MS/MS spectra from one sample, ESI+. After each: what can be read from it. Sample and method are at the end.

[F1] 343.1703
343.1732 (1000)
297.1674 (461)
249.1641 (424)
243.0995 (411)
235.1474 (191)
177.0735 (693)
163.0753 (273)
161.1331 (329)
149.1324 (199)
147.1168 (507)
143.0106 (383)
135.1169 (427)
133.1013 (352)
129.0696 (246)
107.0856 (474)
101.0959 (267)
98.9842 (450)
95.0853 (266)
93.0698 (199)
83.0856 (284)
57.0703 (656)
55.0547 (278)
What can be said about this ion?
Fragments with one fitting formula: 161.1331 C12H17+, 149.1324 C11H17+, 147.1168 C11H15+, 135.1169 C10H15+, 133.1013 C10H13+, 129.0696 C10H9+, 107.0856 C8H11+, 95.0853 C7H11+, 93.0698 C7H9+, 83.0856 C6H11+, 57.0703 C4H9+, 55.0547 C4H7+. Retention time: 4.7 min.

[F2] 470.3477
466.2556 (265)
465.2523 (538)
448.2450 (286)
447.2422 (673)
430.2329 (203)
429.2300 (462)
411.2195 (193)
381.2779 (280) (C26H37O2+ (loss of H11NO4))
373.2744 (169) (C24H37O3+ (loss of C2H11NO3))
356.2665 (419)
355.2635 (1000) (C24H35O2+ (loss of C2H13NO4))
199.1486 (141) (C15H19+)
173.1326 (159) (C13H17+)
161.1325 (284) (C12H17+)
159.1169 (543) (C12H15+)
147.1169 (200) (C11H15+)
145.1013 (176) (C11H13+)
135.1166 (167) (C10H15+)
133.1013 (166) (C10H13+)
105.0700 (225) (C8H9+)
95.0856 (201) (C7H11+)
81.0700 (810) (C6H9+)
Which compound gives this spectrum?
Tentative composition C26H48NO6+. Retention time: 4.5 min.

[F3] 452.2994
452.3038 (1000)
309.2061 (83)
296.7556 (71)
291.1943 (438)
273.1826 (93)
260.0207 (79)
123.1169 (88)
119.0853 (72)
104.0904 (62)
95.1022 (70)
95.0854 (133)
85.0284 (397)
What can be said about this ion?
Fragments with one fitting formula: 123.1169 C9H15+, 119.0853 C9H11+, 95.0854 C7H11+, 85.0284 C4H5O2+. Candidate ion formulas, none certain: C25H42NO6+, score 0.31. Retention time: 4.8 min.

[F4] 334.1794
331.2062 (74)
314.1757 (64)
245.1317 (140) (C11H21N2O2S+ (loss of C3H7NO2))
217.1369 (1000) (C10H21N2OS+ (loss of C4H7NO3))
203.1384 (69) (C9H19N2O3+ (loss of C5H9NOS))
187.0874 (81) (C11H11N2O+ (loss of C3H17NO3S))
172.1153 (429) (C9H18NS+ (loss of C5H10N2O4))
169.1328 (112) (C9H17N2O+ (loss of C5H11NO3S))
134.0814 (70) (C5H12NO3+)
132.0804 (88) (C9H10N+)
104.0527 (457) (C4H10NS+)
99.0550 (127) (C4H7N2O+)
90.1111 (64)
86.0965 (427) (C5H12N+)
74.0604 (75) (C3H8NO+)
70.0656 (90) (C4H8N+)
65.0558 (56)
56.0499 (74) (C3H6N+)
Identity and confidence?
[M+H]+ of C14H27N3O4S; a weak lead is Met-Leu-Ala, CSCCC(N)C(=O)NC(CC(C)C)C(=O)NC(C)C(=O)O or something close to it. Retention time: 1.3 min.
Candidates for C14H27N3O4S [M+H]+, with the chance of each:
- Met-Leu-Ala, CSCCC(N)C(=O)NC(CC(C)C)C(=O)NC(C)C(=O)O: 0.13
- Met-Ile-Ala, CCC(C)C(NC(=O)C(N)CCSC)C(=O)NC(C)C(=O)O: 0.09
- something else: 0.78

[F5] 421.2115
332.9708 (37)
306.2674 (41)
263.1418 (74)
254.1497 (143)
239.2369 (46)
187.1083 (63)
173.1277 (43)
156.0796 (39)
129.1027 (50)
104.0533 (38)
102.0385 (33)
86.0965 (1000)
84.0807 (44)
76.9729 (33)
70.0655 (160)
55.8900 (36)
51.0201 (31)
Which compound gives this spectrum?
Fragments with one fitting formula: 86.0965 C5H12N+, 70.0655 C4H8N+. Possible markers: 86.0965 (leucine or isoleucine immonium), 70.0655 (proline immonium). Candidate ion formulas, none certain: C17H33N4O6S+, score 0.10. Retention time: 2.2 min.

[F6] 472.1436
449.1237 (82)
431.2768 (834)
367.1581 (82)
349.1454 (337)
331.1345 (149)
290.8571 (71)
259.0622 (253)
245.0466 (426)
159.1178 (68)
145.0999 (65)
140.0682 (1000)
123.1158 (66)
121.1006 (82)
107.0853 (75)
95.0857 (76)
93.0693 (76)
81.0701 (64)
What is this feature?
Fragments with one fitting formula: 121.1006 C9H13+, 107.0853 C8H11+, 95.0857 C7H11+, 93.0693 C7H9+, 81.0701 C6H9+. Retention time: 4.6 min.

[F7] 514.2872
300.1891 (34)
229.1550 (80) (C11H21N2O3+)
215.1389 (85) (C10H19N2O3+)
215.1035 (65) (C9H15N2O4+)
188.1109 (63)
187.1078 (1000) (C8H15N2O3+)
169.0970 (27)
86.0965 (317) (C5H12N+)
72.0810 (111) (C4H10N+)
70.0654 (618) (C4H8N+)
Identity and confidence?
Tentative composition C23H40N5O8+. A better scan would help confirm this. Retention time: 2.6 min.

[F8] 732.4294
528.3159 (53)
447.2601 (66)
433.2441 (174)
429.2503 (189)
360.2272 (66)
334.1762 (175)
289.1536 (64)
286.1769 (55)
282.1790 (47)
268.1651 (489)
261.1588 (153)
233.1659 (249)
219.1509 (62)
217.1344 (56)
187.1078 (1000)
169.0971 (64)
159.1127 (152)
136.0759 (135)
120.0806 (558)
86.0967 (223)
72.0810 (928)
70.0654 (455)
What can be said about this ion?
Fragments with one fitting formula: 169.0971 C8H13N2O2+, 159.1127 C7H15N2O2+, 136.0759 C8H10NO+, 120.0806 C8H10N+, 86.0967 C5H12N+, 72.0810 C4H10N+, 70.0654 C4H8N+. Possible markers: 120.0806 (phenylalanine immonium), 86.0967 (leucine or isoleucine immonium), 70.0654 (proline immonium). Retention time: 3.4 min.

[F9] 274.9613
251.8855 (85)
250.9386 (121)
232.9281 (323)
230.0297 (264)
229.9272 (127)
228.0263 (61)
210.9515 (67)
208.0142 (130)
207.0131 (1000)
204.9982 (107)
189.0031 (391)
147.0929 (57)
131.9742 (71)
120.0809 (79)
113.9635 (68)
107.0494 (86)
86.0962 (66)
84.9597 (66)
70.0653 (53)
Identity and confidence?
Fragments with one fitting formula: 70.0653 C4H8N+. Retention time: 1.4 min.

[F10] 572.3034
466.3048 (56)
344.1583 (234) (C15H24N2O7+•)
343.6710 (55)
327.1292 (62) (C13H19N4O6+)
326.1458 (109)
316.1866 (116) (C14H26N3O5+)
308.1346 (75)
257.1251 (262) (C10H17N4O4+)
240.0981 (180)
239.1139 (111) (C10H15N4O3+)
229.1547 (1000) (C11H21N2O3+)
186.0869 (80) (C7H12N3O3+)
185.0925 (63) (C8H13N2O3+)
169.0598 (58)
168.0771 (257) (C7H10N3O2+)
159.0761 (72) (C6H11N2O3+)
157.0969 (66) (C7H13N2O2+)
140.0815 (85) (C6H10N3O+)
131.0811 (76) (C5H11N2O2+)
101.0713 (55) (C4H9N2O+)
84.0448 (80) (C4H6NO+)
70.0654 (873) (C4H8N+)
Identity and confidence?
Tentative composition C24H42N7O9+. Retention time: 2.0 min.
Candidates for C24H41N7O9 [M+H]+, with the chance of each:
- CCC(C)C(NC(=O)C1CCCN1C(=O)C(CO)NC(=O)C(CCC(N)=O)NC(=O)C(N)CCC(N)=O)C(=O)O (in silico): 0.12
- CCC(C)C(NC(=O)C1CCCN1C(=O)C(CC(N)=O)NC(=O)CNC(=O)C(C)NC(=O)C(N)C(C)O)C(=O)O (in silico): 0.03
- something else: 0.85

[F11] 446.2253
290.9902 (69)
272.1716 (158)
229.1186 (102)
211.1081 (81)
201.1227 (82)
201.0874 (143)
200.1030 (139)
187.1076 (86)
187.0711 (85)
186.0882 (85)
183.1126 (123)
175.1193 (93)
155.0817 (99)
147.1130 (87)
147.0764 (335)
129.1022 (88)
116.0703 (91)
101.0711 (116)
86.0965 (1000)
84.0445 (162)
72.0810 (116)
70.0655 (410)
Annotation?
Fragments with one fitting formula: 155.0817 C7H11N2O2+, 147.1130 C6H15N2O2+, 147.0764 C5H11N2O3+, 129.1022 C6H13N2O+, 116.0703 C5H10NO2+, 101.0711 C4H9N2O+, 86.0965 C5H12N+, 84.0445 C4H6NO+, 72.0810 C4H10N+, 70.0655 C4H8N+. Possible markers: 86.0965 (leucine or isoleucine immonium), 84.0445 (glutamate or glutamine fragment), 70.0655 (proline immonium). Retention time: 0.5 min.

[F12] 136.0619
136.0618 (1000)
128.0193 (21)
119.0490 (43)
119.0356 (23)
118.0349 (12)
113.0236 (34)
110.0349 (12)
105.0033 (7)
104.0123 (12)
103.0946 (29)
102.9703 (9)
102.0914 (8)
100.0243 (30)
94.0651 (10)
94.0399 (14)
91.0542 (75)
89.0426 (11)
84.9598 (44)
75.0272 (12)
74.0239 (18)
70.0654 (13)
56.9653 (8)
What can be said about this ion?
Tentative composition C5H6N5+. Retention time: 0.3 min.

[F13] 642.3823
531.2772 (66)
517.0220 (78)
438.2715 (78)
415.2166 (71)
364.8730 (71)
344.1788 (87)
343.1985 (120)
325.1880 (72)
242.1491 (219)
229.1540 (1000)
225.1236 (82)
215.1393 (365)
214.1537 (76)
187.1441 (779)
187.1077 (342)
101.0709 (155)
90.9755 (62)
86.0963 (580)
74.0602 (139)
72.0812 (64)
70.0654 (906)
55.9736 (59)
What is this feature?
Fragments with one fitting formula: 101.0709 C4H9N2O+, 86.0963 C5H12N+, 74.0602 C3H8NO+, 72.0812 C4H10N+, 70.0654 C4H8N+. Possible markers: 86.0963 (leucine or isoleucine immonium), 70.0654 (proline immonium). Retention time: 3.0 min.

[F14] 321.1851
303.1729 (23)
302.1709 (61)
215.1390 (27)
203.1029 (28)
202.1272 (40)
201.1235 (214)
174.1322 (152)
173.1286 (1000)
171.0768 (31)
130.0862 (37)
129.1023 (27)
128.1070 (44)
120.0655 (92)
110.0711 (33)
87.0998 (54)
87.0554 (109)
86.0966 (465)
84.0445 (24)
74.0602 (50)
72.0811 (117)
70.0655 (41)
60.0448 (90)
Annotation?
Fragments with one fitting formula: 173.1286 C8H17N2O2+, 120.0655 C4H10NO3+, 87.0554 C3H7N2O+, 86.0966 C5H12N+, 74.0602 C3H8NO+, 72.0811 C4H10N+, 60.0448 C2H6NO+. Possible markers: 86.0966 (leucine or isoleucine immonium). Candidate ion formulas, none certain: C14H29N2O4S+, score 0.39. Retention time: 0.5 min.

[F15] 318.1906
272.8538 (106)
254.8441 (37)
253.1937 (32)
200.9686 (32)
135.1166 (28)
119.0855 (30)
113.0597 (1000) (C6H9O2+)
93.0696 (28)
79.0359 (29)
60.0402 (23)
55.0183 (168) (C3H3O+)
Which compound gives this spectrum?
Likely formula C15H24O6 ([M+NH4]+, ion C15H28NO6+). Retention time: 5.2 min.
Candidates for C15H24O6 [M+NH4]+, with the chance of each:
- 2-[2-(2-prop-2-enoyloxypropoxy)propoxy]propyl prop-2-enoate, C=CC(=O)OCC(C)OCC(C)OCC(C)OC(=O)C=C: 0.12
- C=CC(=O)OCC(C)OCC(C)OC(C)COC(=O)C=C: 0.12
- C=CC(=O)OC(C)COCC(C)OCC(C)OC(=O)C=C: 0.10
- 3-[3-(3-prop-2-enoyloxypropoxy)propoxy]propyl prop-2-enoate, C=CC(=O)OCCCOCCCOCCCOC(=O)C=C: 0.04
- something else: 0.62

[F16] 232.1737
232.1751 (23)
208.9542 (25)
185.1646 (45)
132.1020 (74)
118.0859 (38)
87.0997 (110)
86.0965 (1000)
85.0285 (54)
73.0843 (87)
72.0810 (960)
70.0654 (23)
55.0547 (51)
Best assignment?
[M+H]+ of C11H22N2O3; a weak lead is ValylIsoleucine, CCC(C)C(NC(=O)C(N)C(C)C)C(=O)O or something close to it. Class: Carboxylic acids and derivatives. The selected precursor is its M+1 isotope peak. Retention time: 0.7 min.

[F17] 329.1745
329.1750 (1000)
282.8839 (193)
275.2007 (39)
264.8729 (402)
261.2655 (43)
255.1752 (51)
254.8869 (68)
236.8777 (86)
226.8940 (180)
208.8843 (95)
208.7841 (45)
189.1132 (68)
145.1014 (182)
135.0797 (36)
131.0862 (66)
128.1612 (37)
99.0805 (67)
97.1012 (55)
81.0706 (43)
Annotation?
Tentative composition C20H25O4+. Retention time: 3.8 min.

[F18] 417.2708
300.1542 (42) (C13H22N3O5+ (loss of C6H15NO))
282.1806 (139) (C14H24N3O3+ (loss of C5H13NO3))
248.8995 (20)
233.1504 (58) (C10H21N2O4+ (loss of C9H16N2O2))
231.1707 (151) (C11H23N2O3+ (loss of C8H14N2O3))
217.1548 (311) (C10H21N2O3+)
215.1391 (89) (C10H19N2O3+)
201.1233 (191) (C9H17N2O3+)
187.0712 (147) (C7H11N2O4+)
185.1279 (60) (C9H17N2O2+)
183.1128 (207) (C9H15N2O2+)
173.1285 (243) (C8H17N2O2+)
159.0766 (89) (C6H11N2O3+)
157.1338 (102) (C8H17N2O+)
141.0660 (86) (C6H9N2O2+)
128.1068 (71) (C7H14NO+)
118.0862 (45) (C5H12NO2+)
87.0997 (35)
86.0965 (1000) (C5H12N+)
72.0811 (878) (C4H10N+)
70.0655 (68) (C4H8N+)
55.0548 (34)
What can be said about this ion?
Likely formula C19H36N4O6 ([M+H]+, ion C19H37N4O6+). Retention time: 2.3 min.

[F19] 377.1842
359.1706 (92)
343.1300 (440)
301.1173 (338)
263.1386 (340) (C14H19N2O3+ (loss of CH10N2O2S))
246.0915 (78) (C9H16N3O3S+ (loss of C6H13NO2))
218.0959 (395) (C8H16N3O2S+ (loss of C7H13NO3))
216.9594 (74)
195.0766 (84) (C9H11N2O3+ (loss of C6H18N2O2S))
188.0708 (147) (C11H10NO2+ (loss of C4H19N3O3S))
173.0930 (95) (C7H13N2O3+)
170.0927 (443) (C7H12N3O2+)
159.0577 (71) (C6H11N2OS+)
153.0662 (77) (C7H9N2O2+)
136.0749 (142) (C8H10NO+)
120.0801 (116) (C8H10N+)
104.0526 (154) (C4H10NS+)
90.8712 (58)
86.0964 (596) (C5H12N+)
84.0442 (83) (C4H6NO+)
72.0809 (109) (C4H10N+)
70.0654 (1000) (C4H8N+)
56.0499 (125) (C3H6N+)
Which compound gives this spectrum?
Likely formula C15H28N4O5S ([M+H]+, ion C15H29N4O5S+). Retention time: 2.2 min.

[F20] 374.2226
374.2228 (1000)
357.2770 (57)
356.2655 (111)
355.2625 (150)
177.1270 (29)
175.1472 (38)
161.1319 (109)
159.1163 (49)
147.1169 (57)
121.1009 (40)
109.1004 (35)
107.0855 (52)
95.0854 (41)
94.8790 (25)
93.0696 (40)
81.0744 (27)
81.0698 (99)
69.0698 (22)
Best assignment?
Fragments with one fitting formula: 161.1319 C12H17+, 159.1163 C12H15+, 147.1169 C11H15+, 121.1009 C9H13+, 107.0855 C8H11+, 95.0854 C7H11+, 93.0696 C7H9+, 81.0698 C6H9+, 69.0698 C5H9+. Retention time: 5.2 min.

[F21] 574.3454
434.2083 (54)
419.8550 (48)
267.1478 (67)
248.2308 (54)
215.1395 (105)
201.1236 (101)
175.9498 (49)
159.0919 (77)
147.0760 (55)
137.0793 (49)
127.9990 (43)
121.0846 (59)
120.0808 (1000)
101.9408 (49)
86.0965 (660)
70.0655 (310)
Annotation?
Fragments with one fitting formula: 159.0919 C10H11N2+, 147.0760 C5H11N2O3+, 120.0808 C8H10N+, 86.0965 C5H12N+, 70.0655 C4H8N+. Possible markers: 120.0808 (phenylalanine immonium), 86.0965 (leucine or isoleucine immonium), 70.0655 (proline immonium). Retention time: 3.1 min.

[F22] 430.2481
430.2488 (1000) (C27H32N3O2+ (precursor))
356.2120 (34) (C24H26N3+ (loss of C3H6O2))
134.0680 (21)
133.0645 (107) (C9H9O+)
107.0860 (21) (C8H11+)
Best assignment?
Tentative composition C27H32N3O2+. Retention time: 5.1 min.

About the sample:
Source: Mus musculus
Instrument: Q Exactive
Preparation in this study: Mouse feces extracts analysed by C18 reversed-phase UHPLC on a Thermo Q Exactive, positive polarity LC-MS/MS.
Run details: medium: high-fat diet; genotype: wild type; material: feces
Data set: SEED - Fpr1
Keywords: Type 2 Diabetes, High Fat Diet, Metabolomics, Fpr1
